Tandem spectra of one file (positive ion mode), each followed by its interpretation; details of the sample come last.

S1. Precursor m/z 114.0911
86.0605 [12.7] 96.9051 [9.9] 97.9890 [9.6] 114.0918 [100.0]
C6H12NO+; most likely C6H11NO as [M+H]+. No structure assigned. Retention 7.3 min.

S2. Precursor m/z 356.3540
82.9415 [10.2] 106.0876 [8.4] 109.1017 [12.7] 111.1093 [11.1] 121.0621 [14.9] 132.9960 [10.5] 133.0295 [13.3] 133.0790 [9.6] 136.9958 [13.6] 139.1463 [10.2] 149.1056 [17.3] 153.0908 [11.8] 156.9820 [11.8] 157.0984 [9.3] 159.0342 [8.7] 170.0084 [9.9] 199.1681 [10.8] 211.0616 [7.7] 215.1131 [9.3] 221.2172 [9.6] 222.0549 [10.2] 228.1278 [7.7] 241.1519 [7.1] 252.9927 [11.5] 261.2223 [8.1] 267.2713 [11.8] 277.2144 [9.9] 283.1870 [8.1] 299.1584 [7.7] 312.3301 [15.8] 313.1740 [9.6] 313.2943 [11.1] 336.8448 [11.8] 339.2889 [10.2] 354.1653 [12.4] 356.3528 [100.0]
Ion formula probably C22H46NO2+. A better scan would help confirm this. Some main peaks are unassigned, so the spectrum may be mixed. Retention 7.4 min.

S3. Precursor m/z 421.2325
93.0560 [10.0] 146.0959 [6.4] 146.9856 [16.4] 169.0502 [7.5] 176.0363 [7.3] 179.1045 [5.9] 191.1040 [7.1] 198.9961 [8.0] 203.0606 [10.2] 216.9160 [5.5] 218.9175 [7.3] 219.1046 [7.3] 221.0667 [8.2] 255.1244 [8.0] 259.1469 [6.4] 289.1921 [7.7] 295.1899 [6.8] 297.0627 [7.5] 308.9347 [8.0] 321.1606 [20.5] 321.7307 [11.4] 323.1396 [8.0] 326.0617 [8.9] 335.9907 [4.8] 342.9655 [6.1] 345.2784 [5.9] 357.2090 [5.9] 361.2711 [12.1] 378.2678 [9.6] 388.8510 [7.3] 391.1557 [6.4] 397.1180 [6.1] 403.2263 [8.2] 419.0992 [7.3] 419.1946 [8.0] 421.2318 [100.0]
Ion formula probably C18H39NaO7P+. A better scan would help confirm this. Retention 7.5 min.

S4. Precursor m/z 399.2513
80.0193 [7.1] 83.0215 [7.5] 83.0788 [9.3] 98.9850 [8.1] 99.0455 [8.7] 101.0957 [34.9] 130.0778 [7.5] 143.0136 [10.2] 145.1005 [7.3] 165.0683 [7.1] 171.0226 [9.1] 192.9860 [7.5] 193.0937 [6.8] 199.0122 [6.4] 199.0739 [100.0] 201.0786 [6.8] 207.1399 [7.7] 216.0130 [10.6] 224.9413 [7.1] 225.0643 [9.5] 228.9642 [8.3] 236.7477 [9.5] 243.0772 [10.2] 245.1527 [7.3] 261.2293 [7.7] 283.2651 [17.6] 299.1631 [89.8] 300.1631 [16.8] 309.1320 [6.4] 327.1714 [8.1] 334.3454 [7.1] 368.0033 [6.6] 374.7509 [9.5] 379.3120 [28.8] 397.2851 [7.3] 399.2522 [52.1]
[M+H]+ of C18H39O7P; probably Tri(butoxyethyl)phosphate, CCCCOCCOP(=O)(OCCOCCCC)OCCOCCCC or a near isomer. Likely class: Organic phosphoric acids and derivatives. Retention 7.5 min.
Peaks: 98.9850: H4O4P+; 101.0957: C6H13O+; 145.1005: C11H13+; 165.0683: C6H14O3P+; 199.0739: C6H16O5P+; 299.1631: C12H28O6P+; 399.2522: C18H40O7P+ (precursor)
Structure candidates for C18H39O7P [M+H]+, most likely first: Tri(butoxyethyl)phosphate, CCCCOCCOP(=O)(OCCOCCCC)OCCOCCCC (0.61); tris[1-(2-methylpropoxy)ethyl] phosphate, CC(C)COC(C)OP(=O)(OC(C)OCC(C)C)OC(C)OCC(C)C (0.07); other (0.32)

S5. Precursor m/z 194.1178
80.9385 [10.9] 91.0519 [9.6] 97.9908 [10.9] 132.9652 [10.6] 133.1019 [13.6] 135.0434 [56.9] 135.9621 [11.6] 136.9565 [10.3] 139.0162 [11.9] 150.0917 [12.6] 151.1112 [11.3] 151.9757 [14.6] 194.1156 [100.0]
Neutral losses: HNCO to 151.1112, C3H9N to 135.0434. Fragments with one fitting formula: 150.0917 C9H12NO+, 133.1019 C10H13+. Ranked ion formulas (unconfirmed): C11H16NO2+ 0.40. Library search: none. Retention 7.6 min.

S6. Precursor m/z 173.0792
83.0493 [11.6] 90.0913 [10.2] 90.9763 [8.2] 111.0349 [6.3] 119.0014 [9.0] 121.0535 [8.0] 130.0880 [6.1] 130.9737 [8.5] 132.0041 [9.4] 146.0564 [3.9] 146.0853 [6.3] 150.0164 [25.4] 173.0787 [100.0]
Fragments with one fitting formula: 83.0493 C5H7O+. Formula: undetermined. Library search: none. Retention 7.7 min.

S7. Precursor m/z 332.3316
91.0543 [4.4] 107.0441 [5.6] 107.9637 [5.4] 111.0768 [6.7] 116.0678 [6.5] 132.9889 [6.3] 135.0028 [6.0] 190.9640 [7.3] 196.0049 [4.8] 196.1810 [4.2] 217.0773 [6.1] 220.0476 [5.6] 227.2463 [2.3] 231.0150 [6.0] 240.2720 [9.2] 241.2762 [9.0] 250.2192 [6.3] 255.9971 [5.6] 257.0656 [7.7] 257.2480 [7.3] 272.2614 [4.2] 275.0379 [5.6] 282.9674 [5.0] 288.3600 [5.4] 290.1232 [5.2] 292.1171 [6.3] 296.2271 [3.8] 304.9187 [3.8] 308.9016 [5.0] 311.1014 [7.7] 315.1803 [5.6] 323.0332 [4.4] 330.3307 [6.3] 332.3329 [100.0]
Ion formula probably C23H42N+. Retention 7.8 min.

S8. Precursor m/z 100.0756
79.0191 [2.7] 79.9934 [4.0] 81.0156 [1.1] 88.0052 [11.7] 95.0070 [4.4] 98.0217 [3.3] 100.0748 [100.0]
Ion formula probably C5H10NO+. Retention 7.9 min.

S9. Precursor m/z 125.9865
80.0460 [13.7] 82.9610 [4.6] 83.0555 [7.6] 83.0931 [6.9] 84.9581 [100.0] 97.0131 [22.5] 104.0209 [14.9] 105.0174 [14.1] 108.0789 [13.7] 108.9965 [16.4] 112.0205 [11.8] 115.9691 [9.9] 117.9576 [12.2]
Reads as inorganic or metal-containing ion. A better scan would help confirm this. Retention 8.0 min.

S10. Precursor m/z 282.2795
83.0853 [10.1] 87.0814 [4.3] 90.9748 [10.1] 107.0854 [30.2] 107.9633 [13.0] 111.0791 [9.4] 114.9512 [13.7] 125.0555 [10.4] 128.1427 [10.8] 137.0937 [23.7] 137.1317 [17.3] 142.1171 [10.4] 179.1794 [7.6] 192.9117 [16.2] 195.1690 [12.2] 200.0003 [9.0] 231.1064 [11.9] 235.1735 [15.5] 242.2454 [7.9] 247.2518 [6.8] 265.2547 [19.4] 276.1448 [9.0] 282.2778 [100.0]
Ion formula probably C18H36NO+. Retention 8.4 min.

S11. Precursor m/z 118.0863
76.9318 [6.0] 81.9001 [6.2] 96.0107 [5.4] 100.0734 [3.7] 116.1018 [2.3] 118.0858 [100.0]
Ion formula probably C5H12NO2+. Retention 8.4 min.

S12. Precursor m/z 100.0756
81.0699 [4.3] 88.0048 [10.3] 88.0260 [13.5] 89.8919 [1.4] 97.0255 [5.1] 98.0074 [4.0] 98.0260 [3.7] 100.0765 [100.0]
Ion formula probably C5H10NO+. Retention 8.5 min.

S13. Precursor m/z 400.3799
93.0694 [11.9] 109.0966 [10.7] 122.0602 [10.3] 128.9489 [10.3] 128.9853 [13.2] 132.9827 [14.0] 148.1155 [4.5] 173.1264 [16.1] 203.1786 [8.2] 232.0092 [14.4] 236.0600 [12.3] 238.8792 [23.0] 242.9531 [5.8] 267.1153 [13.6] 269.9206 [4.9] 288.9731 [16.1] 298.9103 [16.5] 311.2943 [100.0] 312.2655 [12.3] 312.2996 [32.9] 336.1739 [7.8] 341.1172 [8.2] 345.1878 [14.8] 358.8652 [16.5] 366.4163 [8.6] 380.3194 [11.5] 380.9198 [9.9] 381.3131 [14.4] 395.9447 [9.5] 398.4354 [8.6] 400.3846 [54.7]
Fragments with one fitting formula: 122.0602 C7H8NO+, 93.0694 C7H9+. Formula: undetermined. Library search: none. Retention 8.6 min.

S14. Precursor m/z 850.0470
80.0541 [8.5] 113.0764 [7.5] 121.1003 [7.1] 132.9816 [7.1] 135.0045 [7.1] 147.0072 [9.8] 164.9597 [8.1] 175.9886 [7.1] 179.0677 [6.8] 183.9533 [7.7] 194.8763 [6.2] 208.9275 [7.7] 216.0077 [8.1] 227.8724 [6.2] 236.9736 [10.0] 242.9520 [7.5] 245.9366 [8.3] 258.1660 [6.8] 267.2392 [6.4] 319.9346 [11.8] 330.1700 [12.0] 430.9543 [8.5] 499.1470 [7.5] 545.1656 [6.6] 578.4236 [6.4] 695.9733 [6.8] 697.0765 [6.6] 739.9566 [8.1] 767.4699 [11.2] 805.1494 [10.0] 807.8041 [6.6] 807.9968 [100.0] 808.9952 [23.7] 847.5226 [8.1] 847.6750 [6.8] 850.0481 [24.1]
Neutral losses: C3H6 to 807.9968. Fragments with one fitting formula: 121.1003 C9H13+. Formula: undetermined. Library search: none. Retention 8.8 min.

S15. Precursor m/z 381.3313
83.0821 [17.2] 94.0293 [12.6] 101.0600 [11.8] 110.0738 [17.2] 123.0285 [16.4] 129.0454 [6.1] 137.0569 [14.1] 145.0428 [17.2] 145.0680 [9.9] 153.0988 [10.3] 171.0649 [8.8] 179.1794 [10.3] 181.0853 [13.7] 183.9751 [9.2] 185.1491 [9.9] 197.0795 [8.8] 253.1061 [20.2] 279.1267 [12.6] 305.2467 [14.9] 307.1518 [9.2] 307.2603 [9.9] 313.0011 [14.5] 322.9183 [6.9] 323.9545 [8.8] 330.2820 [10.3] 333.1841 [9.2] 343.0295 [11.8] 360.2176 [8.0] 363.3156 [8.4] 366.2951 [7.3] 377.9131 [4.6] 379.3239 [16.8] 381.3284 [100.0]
Fragments with one fitting formula: 101.0600 C5H9O2+, 94.0293 C5H4NO+. Formula: undetermined. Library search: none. Retention 8.9 min.

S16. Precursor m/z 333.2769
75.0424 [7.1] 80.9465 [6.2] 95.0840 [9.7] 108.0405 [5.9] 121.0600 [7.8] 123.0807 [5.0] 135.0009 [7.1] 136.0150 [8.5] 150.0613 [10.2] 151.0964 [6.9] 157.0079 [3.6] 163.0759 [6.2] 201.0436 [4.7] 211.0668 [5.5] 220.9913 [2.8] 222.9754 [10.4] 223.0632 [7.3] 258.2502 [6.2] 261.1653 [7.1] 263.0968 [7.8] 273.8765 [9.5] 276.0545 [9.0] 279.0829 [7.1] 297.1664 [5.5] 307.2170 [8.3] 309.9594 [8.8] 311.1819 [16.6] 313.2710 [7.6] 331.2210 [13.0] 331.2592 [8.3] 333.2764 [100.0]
Neutral losses: HF to 313.2710. Fragments with one fitting formula: 123.0807 C8H11O+. Formula: undetermined. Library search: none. Retention 9.0 min.

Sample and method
Mass spectrometer: maXis 4G
Method: maXis 4G LC-MS
Run type: blank
Data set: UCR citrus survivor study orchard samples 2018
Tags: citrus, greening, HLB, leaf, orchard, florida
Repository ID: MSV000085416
